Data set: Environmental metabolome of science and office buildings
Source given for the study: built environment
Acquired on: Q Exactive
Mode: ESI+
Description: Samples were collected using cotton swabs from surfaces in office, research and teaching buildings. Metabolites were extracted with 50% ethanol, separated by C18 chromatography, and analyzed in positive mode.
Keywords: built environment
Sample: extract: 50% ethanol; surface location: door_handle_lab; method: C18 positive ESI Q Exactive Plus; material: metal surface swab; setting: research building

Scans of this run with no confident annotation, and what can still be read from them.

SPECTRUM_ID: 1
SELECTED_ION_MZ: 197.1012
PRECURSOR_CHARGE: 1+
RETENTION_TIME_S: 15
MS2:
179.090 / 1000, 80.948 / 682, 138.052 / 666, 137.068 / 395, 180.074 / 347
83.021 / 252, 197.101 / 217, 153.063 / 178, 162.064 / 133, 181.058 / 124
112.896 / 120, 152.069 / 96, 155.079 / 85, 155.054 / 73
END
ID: Likely Arginine, NC(N)=NCCCC(N)C(=O)O (C6H14N4O2, [M+Na]+). Estimated probability 0.74.
Structure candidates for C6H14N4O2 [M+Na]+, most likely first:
  Arginine, NC(N)=NCCCC(N)C(=O)O 0.74
  none of these 0.26
Peaks:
  137.068: C5H10N2NaO+ (CH4N2O lost)
  138.052: C5H9NNaO2+ (CH5N3 lost)
  153.063: C5H10N2NaO2+ (CH4N2 lost)
  155.079: C5H12N2NaO2+ (CH2N2 lost)
  179.090: C6H12N4NaO+ (H2O lost)
  180.074: C6H11N3NaO2+ (NH3 lost)
  197.101: C6H14N4NaO2+ (precursor)

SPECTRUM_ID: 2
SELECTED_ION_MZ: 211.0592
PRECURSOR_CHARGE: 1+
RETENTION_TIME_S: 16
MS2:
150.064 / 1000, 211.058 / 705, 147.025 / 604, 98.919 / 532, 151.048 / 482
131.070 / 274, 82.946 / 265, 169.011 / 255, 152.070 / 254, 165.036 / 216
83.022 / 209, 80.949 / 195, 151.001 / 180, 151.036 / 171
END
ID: Low-mass fragments fit 131.070 C6H11O3+. Formula: undetermined. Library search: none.

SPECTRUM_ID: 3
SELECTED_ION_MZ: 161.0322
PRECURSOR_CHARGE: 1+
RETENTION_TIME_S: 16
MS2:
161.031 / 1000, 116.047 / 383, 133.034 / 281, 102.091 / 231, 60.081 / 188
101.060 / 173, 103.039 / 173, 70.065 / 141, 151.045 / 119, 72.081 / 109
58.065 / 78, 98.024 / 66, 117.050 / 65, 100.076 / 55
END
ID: Composition C6H6N2NaO2+; not identified further. This ion alone may not settle the call.
